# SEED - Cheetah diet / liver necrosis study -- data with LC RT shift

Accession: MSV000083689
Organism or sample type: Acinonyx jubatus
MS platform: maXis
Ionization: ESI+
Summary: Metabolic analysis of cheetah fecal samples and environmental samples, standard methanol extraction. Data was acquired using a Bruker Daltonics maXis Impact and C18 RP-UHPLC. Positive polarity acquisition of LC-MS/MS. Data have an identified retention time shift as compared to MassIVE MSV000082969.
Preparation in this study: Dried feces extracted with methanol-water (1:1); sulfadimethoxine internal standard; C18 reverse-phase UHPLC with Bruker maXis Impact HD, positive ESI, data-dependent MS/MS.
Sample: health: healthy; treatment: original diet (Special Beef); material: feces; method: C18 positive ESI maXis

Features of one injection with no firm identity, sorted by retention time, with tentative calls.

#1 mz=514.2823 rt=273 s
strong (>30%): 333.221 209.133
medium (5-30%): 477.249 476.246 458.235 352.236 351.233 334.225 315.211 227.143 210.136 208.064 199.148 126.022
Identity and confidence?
C26H44NO7S+; most likely C26H43NO7S as [M+H]+. No structure assigned. Class: Steroids and steroid derivatives.
Candidates for C26H43NO7S [M+H]+, with the chance of each: 7-oxo-taurodeoxycholate, CC(CCC(=O)NCCS(=O)(=O)O)C1CCC2C3C(=O)CC4CC(O)CCC4(C)C3CC(O)C12C: 0.25 | something else: 0.75

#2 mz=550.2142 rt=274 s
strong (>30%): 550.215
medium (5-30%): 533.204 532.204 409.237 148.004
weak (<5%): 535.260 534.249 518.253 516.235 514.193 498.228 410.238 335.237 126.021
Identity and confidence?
Precursor loses H2O to 532.204, 2 H2O to 514.193.

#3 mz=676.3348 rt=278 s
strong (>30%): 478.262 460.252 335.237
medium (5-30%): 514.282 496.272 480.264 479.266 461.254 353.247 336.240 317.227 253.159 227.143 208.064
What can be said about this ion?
C32H54NO12S+; most likely C32H53NO12S as [M+H]+. No structure assigned.

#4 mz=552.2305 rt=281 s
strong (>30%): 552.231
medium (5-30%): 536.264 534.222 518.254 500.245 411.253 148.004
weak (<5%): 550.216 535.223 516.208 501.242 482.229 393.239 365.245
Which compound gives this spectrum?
Precursor loses 2 H2O to 516.208.

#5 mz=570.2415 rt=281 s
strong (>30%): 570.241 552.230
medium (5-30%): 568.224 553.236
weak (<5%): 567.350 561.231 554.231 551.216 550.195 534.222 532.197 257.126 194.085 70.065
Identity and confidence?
Ranked ion formulas (unconfirmed): C34H37NO5P+ (score 0.78, explains 59%); C23H40NO15+ (score 0.22, explains 55%). Precursor loses H2O to 552.230.

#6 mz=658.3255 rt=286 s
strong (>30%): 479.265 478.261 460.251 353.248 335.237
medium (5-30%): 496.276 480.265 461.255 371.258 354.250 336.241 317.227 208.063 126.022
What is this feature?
C32H52NO11S+; most likely C32H51NO11S as [M+H]+. No structure assigned. Class: Steroids and steroid derivatives.
Candidates for C32H51NO11S [M+H]+, with the chance of each: CC(CCC(=O)NCCS(=O)(=O)O)C1CCC2C3C(OC4OC(CO)C(O)C(O)C4O)CC4=CC(=O)CCC4(C)C3CCC12C (in silico): 0.15 | something else: 0.85

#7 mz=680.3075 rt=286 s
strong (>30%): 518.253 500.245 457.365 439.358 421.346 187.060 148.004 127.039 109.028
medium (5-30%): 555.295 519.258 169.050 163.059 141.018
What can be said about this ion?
C32H51NNaO11S+; most likely C32H51NO11S as [M+Na]+. No structure assigned. Another ion of the same compound would help confirm this.

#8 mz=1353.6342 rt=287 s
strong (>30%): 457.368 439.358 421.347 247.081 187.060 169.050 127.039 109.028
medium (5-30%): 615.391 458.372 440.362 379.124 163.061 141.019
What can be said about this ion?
C63H101O31+; most likely C63H100O31 as [M+H]+. No structure assigned. Class: Organooxygen compounds.
Candidates for C63H100O31 [M+H]+, with the chance of each: CC(=O)OCC1OC(OC2C(O)COC(OC3C(O)C(C)(C)CC4C5=CCC6C7(C)CCC(OC8OC(C(=O)O)C(O)C(O)C8OC8OC(CO)C(O)C(O)C8OC8OC(CO)C(O)C(O)C8O)C(C)(CO)C7CCC6(C)C5(C)CCC43C)C2O)C(O)C(O)C1OC(C)=O (in silico): 0.07 | CC(=O)OCC1OC(OC2C(O)COC(OC3C(O)C(C)(C)CC4C5=CCC6C7(C)CCC(OC8OC(C(=O)O)C(O)C(O)C8OC8OC(CO)C(O)C(O)C8OC8OC(CO)C(O)C(O)C8O)C(C)(CO)C7CCC6(C)C5(C)CCC43C)C2O)C(O)C(OC(C)=O)C1O (in silico): 0.05 | something else: 0.88

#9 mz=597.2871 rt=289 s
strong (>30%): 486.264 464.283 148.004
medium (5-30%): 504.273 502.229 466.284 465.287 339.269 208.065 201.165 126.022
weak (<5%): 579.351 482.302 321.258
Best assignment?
The ion is C26H49N2O9S2+.

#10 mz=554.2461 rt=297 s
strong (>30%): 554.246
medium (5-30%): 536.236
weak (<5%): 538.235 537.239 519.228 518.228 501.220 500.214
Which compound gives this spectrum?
Precursor loses H2O to 536.236, 3 H2O to 500.214.

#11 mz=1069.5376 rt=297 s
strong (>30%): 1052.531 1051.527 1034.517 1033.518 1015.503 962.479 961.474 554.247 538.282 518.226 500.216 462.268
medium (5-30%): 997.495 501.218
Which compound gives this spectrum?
Precursor loses H2O to 1051.527, 2 H2O to 1033.518, 3 H2O to 1015.503.

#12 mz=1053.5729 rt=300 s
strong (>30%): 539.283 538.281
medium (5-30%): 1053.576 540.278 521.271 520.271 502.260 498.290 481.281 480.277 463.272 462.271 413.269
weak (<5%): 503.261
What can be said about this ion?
The ion is C52H90N2NaO14S2+. Much of the strong signal is not assigned to this ion.

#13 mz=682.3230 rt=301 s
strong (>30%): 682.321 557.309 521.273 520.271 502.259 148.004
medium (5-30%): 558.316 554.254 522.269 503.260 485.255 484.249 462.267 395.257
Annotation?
Fragment formulas: 502.259 C26H41NNaO5S+, 484.249 C26H39NNaO4S+, 395.257 C24H36NaO3+. C32H53NNaO11S+; most likely C32H53NO11S as [M+Na]+. No structure assigned.
Candidates for C32H53NO11S [M+Na]+, with the chance of each: CC(CCC(=O)NCCS(=O)(=O)O)C1CCC2C3C(=O)CC4CC(OC5OC(CO)C(O)C(O)C5O)CCC4(C)C3CCC12C (in silico): 0.14 | CC(CCC(=O)NCCS(=O)(=O)O)C1CCC2C3C(OC4OC(CO)C(O)C(O)C4O)CC4CC(=O)CCC4(C)C3CCC12C (in silico): 0.04 | something else: 0.82

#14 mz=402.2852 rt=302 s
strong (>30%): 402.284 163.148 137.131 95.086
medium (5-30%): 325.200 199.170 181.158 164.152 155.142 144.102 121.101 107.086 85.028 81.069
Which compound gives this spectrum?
C21H40NO6+; most likely C21H39NO6 as [M+H]+. No structure assigned.

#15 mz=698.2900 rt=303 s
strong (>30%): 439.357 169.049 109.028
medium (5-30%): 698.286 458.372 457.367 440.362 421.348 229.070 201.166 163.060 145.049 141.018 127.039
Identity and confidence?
Fragments with one fitting formula: 163.060 C6H11O5+, 141.018 C6H5O4+, 109.028 C6H5O2+. Commonly read as 163.060 (hexose oxonium), though other structures fit.

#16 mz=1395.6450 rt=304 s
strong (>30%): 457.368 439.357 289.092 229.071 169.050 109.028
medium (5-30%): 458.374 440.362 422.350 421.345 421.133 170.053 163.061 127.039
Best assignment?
Fragments with one fitting formula: 127.039 C6H7O3+, 109.028 C6H5O2+.

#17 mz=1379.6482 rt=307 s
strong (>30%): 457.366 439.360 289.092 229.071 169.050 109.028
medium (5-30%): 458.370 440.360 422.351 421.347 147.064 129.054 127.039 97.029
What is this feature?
Main product ions: 169.050 C8H9O4+, 109.028 C6H5O2+. Ion formula probably C65H103O31+.

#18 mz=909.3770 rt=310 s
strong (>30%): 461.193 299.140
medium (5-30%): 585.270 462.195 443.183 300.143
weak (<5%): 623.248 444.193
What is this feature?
[M+H]+ of C45H56N4O16; a weak lead is C=CC1=C(C)C(=Cc2[nH]c(Cc3[nH]c(C=C4NC(=O)C(C)=C4C=C)c(C)c3CCC(=O)OC3OC(CO)C(O)C(O)C3O)c(CCC(=O)OC3OC(CO)C(O)C(O)C3O)c2C)NC1=O or something close to it. Class: Tetrapyrroles and derivatives.
Candidates for C45H56N4O16 [M+H]+, with the chance of each: C=CC1=C(C)C(=Cc2[nH]c(Cc3[nH]c(C=C4NC(=O)C(C)=C4C=C)c(C)c3CCC(=O)OC3OC(CO)C(O)C(O)C3O)c(CCC(=O)OC3OC(CO)C(O)C(O)C3O)c2C)NC1=O: 0.56 | C=CC1=C(C)C(=Cc2[nH]c(Cc3c(CCC(=O)OC4OC(CO)C(O)C(O)C4O)c(C)c(C=C4NC(=O)C(C)=C4C=C)n3C3OC(CO)C(O)C(O)C3O)c(CCC(=O)O)c2C)NC1=O (in silico): 0.03 | something else: 0.41

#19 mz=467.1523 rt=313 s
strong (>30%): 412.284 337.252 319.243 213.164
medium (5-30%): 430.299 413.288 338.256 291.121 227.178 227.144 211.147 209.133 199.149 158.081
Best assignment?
The ion is C20H28NaO11+. This scan alone may not settle the call. Much of the strong signal is not assigned to this ion.

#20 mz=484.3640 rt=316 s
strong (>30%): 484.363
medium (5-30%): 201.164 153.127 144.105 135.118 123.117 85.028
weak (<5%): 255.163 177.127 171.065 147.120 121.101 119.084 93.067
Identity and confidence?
Ion formula probably C27H50NO6+. This scan alone may not settle the call.

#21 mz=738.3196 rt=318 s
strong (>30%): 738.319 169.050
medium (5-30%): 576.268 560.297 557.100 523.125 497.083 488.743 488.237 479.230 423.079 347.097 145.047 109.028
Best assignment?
Precursor loses C6H10O5 to 576.268. Fragments with one fitting formula: 169.050 C8H9O4+.

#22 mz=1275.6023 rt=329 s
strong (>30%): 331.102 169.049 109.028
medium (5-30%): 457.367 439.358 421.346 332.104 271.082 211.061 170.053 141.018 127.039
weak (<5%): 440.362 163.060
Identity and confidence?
Peaks explained: 439.358 C30H47O2+, 421.346 C30H45O+, 331.102 C14H19O9+, 271.082 C12H15O7+, 169.049 C8H9O4+, 109.028 C6H5O2+. Likely Soyasaponin Af, CC(=O)OCC1OC(OC2C(O)COC(OC3C(O)C(C)(C)CC4C5=CCC6C7(C)CCC(OC8OC(C(=O)O)C(O)C(O)C8OC8OC(CO)C(O)C(O)C8O)C(C)(CO)C7CCC6(C)C5(C)CCC43C)C2O)C(OC(C)=O)C(OC(C)=O)C1OC(C)=O or a close isomer (C61H94O28, [M+H]+).
Candidates for C61H94O28 [M+H]+, with the chance of each: Soyasaponin Af, CC(=O)OCC1OC(OC2C(O)COC(OC3C(O)C(C)(C)CC4C5=CCC6C7(C)CCC(OC8OC(C(=O)O)C(O)C(O)C8OC8OC(CO)C(O)C(O)C8O)C(C)(CO)C7CCC6(C)C5(C)CCC43C)C2O)C(OC(C)=O)C(OC(C)=O)C1OC(C)=O: 0.78 | something else: 0.22

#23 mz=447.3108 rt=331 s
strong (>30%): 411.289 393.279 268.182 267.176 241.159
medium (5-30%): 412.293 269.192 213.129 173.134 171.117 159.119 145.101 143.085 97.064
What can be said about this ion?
Tentatively 7alpha,12alpha-dihydroxy-3-oxocholest-4-en-27-oic acid, CC(CCCC(C)C1CCC2C3C(O)CC4=CC(=O)CCC4(C)C3CC(O)C12C)C(=O)O (C27H42O5, [M+H]+). Class: Steroids and steroid derivatives.
Candidates for C27H42O5 [M+H]+, with the chance of each: 7alpha,12alpha-dihydroxy-3-oxocholest-4-en-27-oic acid, CC(CCCC(C)C1CCC2C3C(O)CC4=CC(=O)CCC4(C)C3CC(O)C12C)C(=O)O: 0.68 | CC(CCC(=O)C(C)(C)O)C1CCC2C3C(O)CC4=CC(=O)CCC4(C)C3CC(O)C12C: 0.05 | something else: 0.27

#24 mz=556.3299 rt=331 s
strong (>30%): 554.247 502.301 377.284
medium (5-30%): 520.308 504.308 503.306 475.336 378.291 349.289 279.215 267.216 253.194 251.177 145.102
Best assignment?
Ion formula probably C29H50NO7S+.

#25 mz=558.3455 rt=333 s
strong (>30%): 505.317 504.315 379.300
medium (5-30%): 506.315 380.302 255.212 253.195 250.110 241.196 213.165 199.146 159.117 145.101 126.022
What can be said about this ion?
Fragment formulas: 504.315 C29H46NO4S+, 379.300 C27H39O+, 241.196 C18H25+. [M+H]+ of C29H51NO7S; a weak lead is CC(CCCC(C)C1CCC2C3C(O)CC4CC(O)CCC4(C)C3CC(O)C12C)C(=O)NCCS(=O)(=O)O or something close to it.
Candidates for C29H51NO7S [M+H]+, with the chance of each: CC(CCCC(C)C1CCC2C3C(O)CC4CC(O)CCC4(C)C3CC(O)C12C)C(=O)NCCS(=O)(=O)O: 0.27 | CC(CCCC(C)C1C(O)CC2C3C(O)CC4CC(O)CCC4(C)C3CCC21C)C(=O)NCCS(=O)(=O)O (in silico): 0.06 | CC(CCCC(C)C1CCC2C3C(O)CC4CC(O)CC(O)C4(C)C3CCC12C)C(=O)NCCS(=O)(=O)O: 0.05 | something else: 0.62

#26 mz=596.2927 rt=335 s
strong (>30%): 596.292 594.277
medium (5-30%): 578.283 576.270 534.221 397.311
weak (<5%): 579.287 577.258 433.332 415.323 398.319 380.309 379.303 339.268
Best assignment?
Ranked ion formulas (unconfirmed): C30H47ClN3O5S+ (score 0.09, explains 82%). Precursor loses H2O to 578.283.

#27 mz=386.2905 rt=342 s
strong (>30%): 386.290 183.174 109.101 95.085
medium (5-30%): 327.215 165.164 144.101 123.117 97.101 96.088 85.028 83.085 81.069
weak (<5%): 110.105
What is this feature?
C21H40NO5+; most likely C21H39NO5 as [M+H]+. No structure assigned.

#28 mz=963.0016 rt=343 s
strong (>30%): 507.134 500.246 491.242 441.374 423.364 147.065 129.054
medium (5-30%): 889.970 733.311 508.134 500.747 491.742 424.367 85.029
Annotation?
Fragments with one fitting formula: 129.054 C6H9O3+, 85.029 C4H5O2+.

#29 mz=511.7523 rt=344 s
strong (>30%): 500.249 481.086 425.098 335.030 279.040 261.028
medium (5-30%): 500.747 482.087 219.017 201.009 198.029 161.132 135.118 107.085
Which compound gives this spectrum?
Fragments with one fitting formula: 161.132 C12H17+, 107.085 C8H11+.
